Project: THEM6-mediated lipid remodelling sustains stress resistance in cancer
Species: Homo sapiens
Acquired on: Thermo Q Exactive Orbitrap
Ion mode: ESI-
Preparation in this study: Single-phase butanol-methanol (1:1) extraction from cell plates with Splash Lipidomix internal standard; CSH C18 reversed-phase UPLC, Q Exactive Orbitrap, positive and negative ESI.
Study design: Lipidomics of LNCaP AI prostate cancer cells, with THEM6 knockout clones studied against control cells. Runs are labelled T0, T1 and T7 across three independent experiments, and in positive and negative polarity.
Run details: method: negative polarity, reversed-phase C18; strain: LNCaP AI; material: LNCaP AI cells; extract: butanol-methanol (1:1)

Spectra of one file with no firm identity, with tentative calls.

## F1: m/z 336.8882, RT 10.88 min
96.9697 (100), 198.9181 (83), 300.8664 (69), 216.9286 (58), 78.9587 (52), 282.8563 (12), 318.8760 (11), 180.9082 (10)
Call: Likely inorganic or metal-containing ion.

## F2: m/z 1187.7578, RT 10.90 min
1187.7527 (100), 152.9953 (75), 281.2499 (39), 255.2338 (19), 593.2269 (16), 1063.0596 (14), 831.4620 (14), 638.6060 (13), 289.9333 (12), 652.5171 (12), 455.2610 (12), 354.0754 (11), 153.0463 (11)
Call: [M+Na-2H]- of C61H116O16P2; a weak lead is CCCCCCC=CCCCCCCCC(=O)OC(COC(=O)CCCCCCCCCCCCCCCCC)COP(=O)(O)OCC(O)COP(=O)(O)OCC(O)COC(=O)CCCCCCCC=CCCCCCCCC or something close to it. Likely class: Glycerophospholipids. Another ion of the same compound would help confirm this.
Peak formulas, by exact mass: 255.2338 C16H31O2-; 281.2499 C18H33O2-; 354.0754 C19H14O7-•; 1187.7527 C61H114NaO16P2- precursor

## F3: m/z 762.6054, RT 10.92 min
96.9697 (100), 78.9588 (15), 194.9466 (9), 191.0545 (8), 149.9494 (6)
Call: A weak lead: CerP 41:0;O2, C41H84NO6P, [M+HCOO]-.
Peak formulas, by exact mass: 78.9588 O3P-; 96.9697 H2O4P-

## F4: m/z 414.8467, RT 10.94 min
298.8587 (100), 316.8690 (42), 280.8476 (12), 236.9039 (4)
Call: Likely inorganic or metal-containing ion.

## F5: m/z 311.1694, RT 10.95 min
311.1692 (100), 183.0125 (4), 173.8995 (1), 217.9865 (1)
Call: C17H27O3S-; most likely C17H28O3S as [M-H]-. No structure assigned.
Peak formulas, by exact mass: 183.0125 C8H7O3S-; 311.1692 C17H27O3S- precursor
Candidates for C17H28O3S [M-H]-, with the chance of each: C11-LAS, CCCCCCC(CCCC)c1ccc(S(=O)(=O)O)cc1, p=17%; 4-undecan-3-ylbenzenesulfonic acid, CCCCCCCCC(CC)c1ccc(S(=O)(=O)O)cc1, p=9%; 4-undecylbenzenesulfonic acid, CCCCCCCCCCCc1ccc(S(=O)(=O)O)cc1, p=6%; none of these, p=68%

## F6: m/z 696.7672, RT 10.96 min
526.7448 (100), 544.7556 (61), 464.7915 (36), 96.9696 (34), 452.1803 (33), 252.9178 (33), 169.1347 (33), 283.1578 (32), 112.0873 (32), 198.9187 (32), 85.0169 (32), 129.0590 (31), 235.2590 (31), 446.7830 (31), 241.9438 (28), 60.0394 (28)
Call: Likely inorganic or metal-containing ion. A better scan would help confirm this.

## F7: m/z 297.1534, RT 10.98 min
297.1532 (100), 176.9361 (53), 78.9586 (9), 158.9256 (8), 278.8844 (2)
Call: Likely inorganic or metal-containing ion.

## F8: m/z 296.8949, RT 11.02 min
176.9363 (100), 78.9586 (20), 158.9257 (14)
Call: Likely inorganic or metal-containing ion.

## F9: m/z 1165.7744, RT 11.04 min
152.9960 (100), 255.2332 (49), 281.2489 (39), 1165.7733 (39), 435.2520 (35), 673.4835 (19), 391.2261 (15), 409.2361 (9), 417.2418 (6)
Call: C61H115O16P2-; most likely C61H116O16P2 as [M-H]-. No structure assigned. Likely class: Glycerophospholipids.
Peak formulas, by exact mass: 152.9960 C3H6O5P-; 255.2332 C16H31O2-; 281.2489 C18H33O2-; 391.2261 C19H36O6P-; 409.2361 C19H38O7P-; 417.2418 C21H38O6P-; 435.2520 C21H40O7P-; 673.4835 C37H70O8P-; 1165.7733 C61H115O16P2- precursor
Candidates for C61H116O16P2 [M-H]-, with the chance of each: CCCCCCCCC=CCCCCCCCC(=O)OCC(O)COP(=O)(O)OCC(O)COP(=O)(O)OCC(COC(=O)CCCCCCCCCCCCCCC)OC(=O)CCCCCCCC=CCCCCCCCC, p=8%; CCCCCCCCC=CCCCCCCCC(=O)OCC(O)COP(=O)(O)OCC(O)COP(=O)(O)OCC(COC(=O)CCCCCCCC=CCCCCCCCC)OC(=O)CCCCCCCCCCCCCCC, p=5%; none of these, p=87%

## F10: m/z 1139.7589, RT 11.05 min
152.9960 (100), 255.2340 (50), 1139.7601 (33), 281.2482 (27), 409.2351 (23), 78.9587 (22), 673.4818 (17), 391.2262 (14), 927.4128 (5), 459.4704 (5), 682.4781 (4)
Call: Ion formula probably C59H113O16P2-.
Peak formulas, by exact mass: 78.9587 O3P-; 152.9960 C3H6O5P-; 255.2340 C16H31O2-; 281.2482 C18H33O2-; 391.2262 C19H36O6P-; 409.2351 C19H38O7P-; 673.4818 C37H70O8P-; 1139.7601 C59H113O16P2- precursor
Candidates for C59H114O16P2 [M-H]-, with the chance of each: CCCCCCCCC=CCCCCCCCC(=O)OC(COC(=O)CCCCCCCCCCCCCCC)COP(=O)(O)OCC(O)COP(=O)(O)OCC(O)COC(=O)CCCCCCCCCCCCCCC, p=15%; CCCCCCCCC=CCCCCCCCC(=O)OCC(COP(=O)(O)OCC(O)COP(=O)(O)OCC(O)COC(=O)CCCCCCCCCCCCCCC)OC(=O)CCCCCCCCCCCCCCC, p=5%; none of these, p=80%

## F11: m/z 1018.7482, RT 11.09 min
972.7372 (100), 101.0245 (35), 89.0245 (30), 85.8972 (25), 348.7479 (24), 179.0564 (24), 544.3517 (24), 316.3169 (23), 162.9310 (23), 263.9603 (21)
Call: Mass differences fit CH2O2 to 972.7372.

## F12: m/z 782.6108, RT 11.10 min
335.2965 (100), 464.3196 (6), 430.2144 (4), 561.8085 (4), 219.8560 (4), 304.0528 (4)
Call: Likely the lipid PE O-40:3 (C45H86NO7P, [M-H]-).
Peak formulas, by exact mass: 335.2965 C22H39O2-

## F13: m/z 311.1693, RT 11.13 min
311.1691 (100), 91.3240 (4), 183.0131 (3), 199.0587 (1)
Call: Ion formula probably C17H27O3S-. A better scan would help confirm this.

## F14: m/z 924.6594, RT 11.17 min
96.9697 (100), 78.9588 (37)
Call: Likely the lipid PI-Cer 42:0;O4 (C48H96NO13P, [M-H]-).
Peak formulas, by exact mass: 78.9588 O3P-; 96.9697 H2O4P-

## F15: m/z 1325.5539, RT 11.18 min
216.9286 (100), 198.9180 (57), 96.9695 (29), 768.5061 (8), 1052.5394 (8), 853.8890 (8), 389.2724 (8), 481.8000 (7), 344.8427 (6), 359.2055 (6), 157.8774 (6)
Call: Likely salt cluster ion: CH24NO44P10Na8K2-.

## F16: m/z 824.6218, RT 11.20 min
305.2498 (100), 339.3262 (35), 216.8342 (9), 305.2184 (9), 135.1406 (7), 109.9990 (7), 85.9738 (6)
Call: Likely the lipid PE 42:3 (C47H88NO8P, [M-H]-).
Peak formulas, by exact mass: 305.2498 C20H33O2-; 339.3262 C22H43O2-

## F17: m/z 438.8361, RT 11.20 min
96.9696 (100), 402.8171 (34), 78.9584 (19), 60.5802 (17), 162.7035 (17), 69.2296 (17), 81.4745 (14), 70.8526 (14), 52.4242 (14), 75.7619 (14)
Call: Likely inorganic or metal-containing ion. A better scan would help confirm this.

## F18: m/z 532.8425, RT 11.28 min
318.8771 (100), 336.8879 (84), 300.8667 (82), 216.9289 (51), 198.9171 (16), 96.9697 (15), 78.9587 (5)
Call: Likely inorganic or metal-containing ion.

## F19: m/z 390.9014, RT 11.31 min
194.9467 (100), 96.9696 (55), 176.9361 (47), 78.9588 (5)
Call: Likely inorganic or metal-containing ion.

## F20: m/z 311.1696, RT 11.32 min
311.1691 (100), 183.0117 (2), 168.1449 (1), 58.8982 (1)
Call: Likely C11-LAS, CCCCCCC(CCCC)c1ccc(S(=O)(=O)O)cc1 or a close isomer (C17H28O3S, [M-H]-).
Peak formulas, by exact mass: 183.0117 C8H7O3S-; 311.1691 C17H27O3S- precursor
Candidates for C17H28O3S [M-H]-, with the chance of each: C11-LAS, CCCCCCC(CCCC)c1ccc(S(=O)(=O)O)cc1, p=35%; 4-undecan-3-ylbenzenesulfonic acid, CCCCCCCCC(CC)c1ccc(S(=O)(=O)O)cc1, p=11%; 4-undecylbenzenesulfonic acid, CCCCCCCCCCCc1ccc(S(=O)(=O)O)cc1, p=5%; none of these, p=49%

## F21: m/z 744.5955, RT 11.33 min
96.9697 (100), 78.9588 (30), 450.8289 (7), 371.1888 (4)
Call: Formula candidates: C42H83NO7P-, score 0.61. If C42H83NO7P-: assigned ions: 96.9697 H2O4P-, 78.9588 O3P-.

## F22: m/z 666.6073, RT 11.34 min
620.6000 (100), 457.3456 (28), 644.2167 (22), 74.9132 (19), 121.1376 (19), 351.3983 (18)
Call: Ion formula C41H80NO5-; adduct and structure open.
